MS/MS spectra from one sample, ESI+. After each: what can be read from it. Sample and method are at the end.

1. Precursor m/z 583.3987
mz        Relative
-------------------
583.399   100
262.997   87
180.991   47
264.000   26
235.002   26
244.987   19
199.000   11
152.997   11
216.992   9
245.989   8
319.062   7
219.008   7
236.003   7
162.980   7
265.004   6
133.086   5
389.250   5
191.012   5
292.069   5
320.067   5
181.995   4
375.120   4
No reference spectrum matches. Tentative formulas, best first: C29H60O9P+ (97% of fragment height). Elutes at 8.2 min.

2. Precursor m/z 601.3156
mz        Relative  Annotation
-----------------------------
601.315   100       C28H51NaO10P+ (precursor)
315.099   43
259.036   19
527.242   17        C24H41NaO9P+
545.252   16        C24H43NaO10P+
179.069   16
471.179   12        C20H33NaO9P+
499.247   12
316.102   6
501.262   5
546.257   5
528.246   4
443.184   4         C19H33NaO8P+
177.031   3
500.249   3
472.182   2
445.201   2
371.126   2
180.073   2
215.047   2
427.188   1
260.041   1
Ion C28H51NaO10P+, likely [M+Na]+ of C28H51O10P; structure open. A better scan would help confirm this. (p = 0.78). Elutes at 8.3 min.

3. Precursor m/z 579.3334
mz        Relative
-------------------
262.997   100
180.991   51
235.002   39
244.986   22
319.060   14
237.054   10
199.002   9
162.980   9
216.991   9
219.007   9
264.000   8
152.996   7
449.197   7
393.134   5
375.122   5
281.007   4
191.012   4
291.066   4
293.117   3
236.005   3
Best ion formula, uncertain: C28H52O10P+. A better scan would help confirm this. Elutes at 8.3 min.

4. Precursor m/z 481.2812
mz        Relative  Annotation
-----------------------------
481.282   100       C32H37N2O2+ (precursor)
479.256   10
425.219   9         C28H29N2O2+
105.032   7         C7H5O+
479.334   5
Best ion formula, uncertain: C32H37N2O2+. A better scan would help confirm this. (p = 0.70). Elutes at 8.3 min.
Structure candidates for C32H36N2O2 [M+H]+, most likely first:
- 4-[4-(4-butoxyanilino)phenyl]-N-(4-butoxyphenyl)aniline, CCCCOc1ccc(Nc2ccc(-c3ccc(Nc4ccc(OCCCC)cc4)cc3)cc2)cc1: 0.06
- CCCCn1c2cc3c(=O)c4c(C)cc(C)cc4n(CCCC)c3cc2c(=O)c2c(C)cc(C)cc21: 0.05
- 2,5,9-tributyl-12H-quinolino[2,3-b]acridine-7,14-dione, CCCCc1ccc2[nH]c3cc4c(=O)c5cc(CCCC)ccc5n(CCCC)c4cc3c(=O)c2c1: 0.03
- none of these: 0.86

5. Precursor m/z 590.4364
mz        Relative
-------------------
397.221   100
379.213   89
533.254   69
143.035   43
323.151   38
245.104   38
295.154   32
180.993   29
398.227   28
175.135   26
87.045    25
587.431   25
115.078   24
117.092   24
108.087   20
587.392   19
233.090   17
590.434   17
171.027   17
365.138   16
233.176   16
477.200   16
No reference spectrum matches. Formula: undetermined. Small ions: 87.045 C4H7O2+. Elutes at 8.4 min.

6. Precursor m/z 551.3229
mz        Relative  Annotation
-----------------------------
551.322   100
477.250   12        C29H34FN2O3+
449.253   8         C29H34FO3+
549.308   7
451.269   5
495.259   4
478.252   3
450.259   3
133.087   2
89.062    2
421.187   2
549.378   2
337.102   1         C19H14FN2O3+
338.109   1
493.248   1         C29H34FN2O4+
177.112   1
452.277   1
225.041   1
261.113   1         C15H17O4+
496.262   1
252.057   1
339.117   1         C19H16FN2O3+
Best ion formula, uncertain: C33H44FN2O4+. A better scan would help confirm this. (p = 0.71). Elutes at 8.5 min.
Structure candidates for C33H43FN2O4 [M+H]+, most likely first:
- Cc1nc2c(cc(C3CCC(C)(C)CC3)n2C)c(-c2cc(F)c3c(c2C)CCCO3)c1C(OC(C)(C)C)C(=O)O: 0.27
- none of these: 0.73

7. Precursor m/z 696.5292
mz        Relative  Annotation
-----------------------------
309.281   100       C20H37O2+
310.284   27
133.086   8         C6H13O3+
311.294   3
[M+NH4]+ of C36H70O11; a weak lead is CCCCCCCCC=CCCCCCCCC(=O)OCCOCCOCCOCCOCCOCCOCCOCCOCCO or something close to it. (p = 0.55). Elutes at 8.5 min.
Structure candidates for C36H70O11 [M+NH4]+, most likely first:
- CCCCCCCCC=CCCCCCCCC(=O)OCCOCCOCCOCCOCCOCCOCCOCCOCCO: 0.55
- none of these: 0.45

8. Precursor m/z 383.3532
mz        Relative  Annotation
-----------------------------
109.102   100       C8H13+
381.329   21
129.050   9
145.044   7
67.057    6
110.103   4
Ion C24H47O3+, likely [M+H]+ of C24H46O3; structure open. A better scan would help confirm this. (p = 0.92). Elutes at 8.7 min.

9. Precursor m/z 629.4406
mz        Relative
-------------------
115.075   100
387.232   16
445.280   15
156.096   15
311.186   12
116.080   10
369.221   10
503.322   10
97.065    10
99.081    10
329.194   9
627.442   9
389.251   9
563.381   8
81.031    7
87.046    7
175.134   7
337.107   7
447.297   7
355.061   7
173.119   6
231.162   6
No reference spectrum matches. Formula: undetermined. Small ions: 87.046 C4H7O2+. Elutes at 8.7 min.

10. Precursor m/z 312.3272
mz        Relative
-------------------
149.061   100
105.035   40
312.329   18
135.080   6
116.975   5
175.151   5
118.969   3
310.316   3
Composition C20H42NO+; not identified further. A better scan would help confirm this. Much of the strong signal is not assigned to this ion. Elutes at 8.9 min.

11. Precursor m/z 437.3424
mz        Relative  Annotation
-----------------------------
437.342   100       C30H45O2+ (precursor)
287.239   52        C20H31O+
149.099   37
233.190   27        C16H25O+
177.165   26        C13H21+
189.164   24        C14H21+
423.365   24
235.170   23        C15H23O2+
109.103   21        C8H13+
135.117   19        C10H15+
121.102   17        C9H13+
163.115   15
133.102   13        C10H13+
107.086   12        C8H11+
215.179   12        C16H23+
191.180   11        C14H23+
95.087    11        C7H11+
173.137   11
149.133   10        C11H17+
217.161   10        C15H21O+
261.220   10        C18H29O+
175.148   10        C13H19+
Composition C30H45O2+; not identified further. Likely class: Prenol lipids. A better scan would help confirm this. (p = 0.95). Elutes at 9.0 min.
Structure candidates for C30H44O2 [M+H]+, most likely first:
- CC1CCC2(C)CCC3(C)C(=CC(=O)C4C5(C)C=CC(=O)C(C)(C)C5CCC43C)C2C1C (in silico): 0.12
- CC1(C)CCC2(C)CCC3(C)C(=CC(=O)C4C5(C)C=CC(=O)C(C)(C)C5CCC43C)C2C1 (in silico): 0.06
- none of these: 0.82

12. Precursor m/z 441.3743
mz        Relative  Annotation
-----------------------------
441.374   100       C30H49O2+ (precursor)
438.507   7
287.237   7         C20H31O+
135.117   6         C10H15+
233.187   6
235.170   5         C15H23O2+
161.137   5
189.168   4
149.133   3         C11H17+
137.133   3         C10H17+
121.102   3         C9H13+
107.087   3         C8H11+
149.096   3         C10H13O+
123.118   3         C9H15+
119.085   3         C9H11+
175.151   3
95.087    3         C7H11+
109.105   2
139.112   2         C9H15O+
439.513   2
285.224   2         C20H29O+
135.079   2         C9H11O+
Composition C30H49O2+; not identified further. Likely class: Prenol lipids. A better scan would help confirm this. (p = 0.98). Elutes at 9.0 min.

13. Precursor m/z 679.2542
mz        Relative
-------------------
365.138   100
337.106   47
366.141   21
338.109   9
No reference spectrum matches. Tentative formulas, best first: C40H39O10+ (96% of fragment height). Elutes at 9.2 min.

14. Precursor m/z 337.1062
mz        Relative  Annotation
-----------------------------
337.105   100       C18H18NaO5+ (precursor)
97.102    69        C7H13+
83.086    67        C6H11+
95.087    52        C7H11+
135.119   52        C10H15+
149.134   51
121.102   50        C9H13+
100.077   44
114.093   41
163.149   31
107.087   29        C8H11+
97.065    28        C6H9O+
93.071    27        C7H9+
139.113   26
128.109   26
321.316   26
109.102   25        C8H13+
69.071    25        C5H9+
81.071    25        C6H9+
303.307   24
125.097   23        C8H13O+
111.081   23        C7H11O+
Best ion formula, uncertain: C18H18NaO5+. A better scan would help confirm this. (p = 0.83). Elutes at 9.2 min.

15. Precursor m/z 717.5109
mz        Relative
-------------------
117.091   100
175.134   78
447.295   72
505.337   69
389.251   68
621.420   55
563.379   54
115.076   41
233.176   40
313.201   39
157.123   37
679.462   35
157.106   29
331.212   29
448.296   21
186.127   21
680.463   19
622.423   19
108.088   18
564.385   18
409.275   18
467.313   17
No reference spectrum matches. Tentative formulas, best first: C46H69O6+ (84% of fragment height); C38H73N2O8S+ (89% of fragment height). Elutes at 9.2 min.

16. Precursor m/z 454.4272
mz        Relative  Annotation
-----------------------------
270.318   100       C18H40N+
184.134   70        C10H18NO2+
138.129   45        C9H16N+
166.124   34        C10H16NO+
408.422   33        C27H54NO+
436.416   25        C28H54NO2+
452.521   23
149.061   21
268.298   15        C18H38N+
271.317   13
409.426   9
121.101   7         C9H13+
85.103    7         C6H13+
139.129   6
185.135   6
105.034   5         C7H5O+
437.422   5
93.069    4         C7H9+
167.127   4
[M+H]+ of C28H55NO3; a weak lead is 10-(octadecylamino)-10-oxodecanoic acid, CCCCCCCCCCCCCCCCCCNC(=O)CCCCCCCCC(=O)O or something close to it. Likely class: Fatty Acyls. (p = 0.68). Elutes at 9.2 min.
Structure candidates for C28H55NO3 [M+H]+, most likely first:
- 10-(octadecylamino)-10-oxodecanoic acid, CCCCCCCCCCCCCCCCCCNC(=O)CCCCCCCCC(=O)O: 0.68
- none of these: 0.32

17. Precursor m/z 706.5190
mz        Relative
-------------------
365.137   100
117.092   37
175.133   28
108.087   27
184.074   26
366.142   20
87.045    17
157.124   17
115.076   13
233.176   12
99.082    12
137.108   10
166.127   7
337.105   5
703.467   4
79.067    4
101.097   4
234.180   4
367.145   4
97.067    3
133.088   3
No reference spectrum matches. Formula: undetermined. Small ions: 137.108 C8H13N2+, 87.045 C4H7O2+. Elutes at 9.3 min.

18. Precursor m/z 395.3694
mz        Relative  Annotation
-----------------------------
145.102   100       C11H13+
159.118   94        C12H15+
395.367   69        C29H47+ (precursor)
147.118   62        C11H15+
133.102   54        C10H13+
109.102   35        C8H13+
131.086   35        C10H11+
81.071    32        C6H9+
173.133   29        C13H17+
95.086    28        C7H11+
157.102   28        C12H13+
105.070   27        C8H9+
119.086   22        C9H11+
199.150   21        C15H19+
107.086   18        C8H11+
161.134   17        C12H17+
117.071   16        C9H9+
91.054    16        C7H7+
123.119   14        C9H15+
213.166   14        C16H21+
93.070    13        C7H9+
135.118   12        C10H15+
Ion C29H47+, likely [M+H-2H2O]+ of C29H50O2; structure open. Likely class: Steroids and steroid derivatives. (p = 0.90). Elutes at 9.3 min.

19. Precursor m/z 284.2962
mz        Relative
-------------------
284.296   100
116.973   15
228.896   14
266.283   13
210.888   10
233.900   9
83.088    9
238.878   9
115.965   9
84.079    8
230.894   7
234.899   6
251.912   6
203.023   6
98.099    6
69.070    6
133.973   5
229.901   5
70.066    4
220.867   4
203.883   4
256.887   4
Ion C18H38NO+, likely [M+H]+ of C18H37NO; structure open. Elutes at 9.3 min.

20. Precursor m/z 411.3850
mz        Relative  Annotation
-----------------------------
109.102   100       C8H13+
110.105   17
159.119   7         C12H15+
161.137   4
81.071    4
67.059    4
Ion C26H51O3+, likely [M+H]+ of C26H50O3; structure open. A better scan would help confirm this. (p = 0.86). Elutes at 9.3 min.

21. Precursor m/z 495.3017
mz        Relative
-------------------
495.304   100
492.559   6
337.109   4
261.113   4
Composition C29H45NaO3P+; not identified further. This ion alone may not settle the call. Elutes at 9.3 min.

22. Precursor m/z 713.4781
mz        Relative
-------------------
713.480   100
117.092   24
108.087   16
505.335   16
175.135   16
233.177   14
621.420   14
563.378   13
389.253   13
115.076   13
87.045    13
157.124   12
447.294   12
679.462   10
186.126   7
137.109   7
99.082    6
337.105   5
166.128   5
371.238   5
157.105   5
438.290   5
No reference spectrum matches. Formula: undetermined. Small ions: 137.109 C8H13N2+, 87.045 C4H7O2+. Elutes at 9.4 min.

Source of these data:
Sample origin: Homo sapiens
Mass spectrometer: maXis
Preparation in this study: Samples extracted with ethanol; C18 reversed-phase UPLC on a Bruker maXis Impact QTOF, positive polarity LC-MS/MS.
Material: oral cavity swab
Clinical group: healthy late preterm infant
Method: C18 RP-UPLC maXis Impact positive mode
Accession: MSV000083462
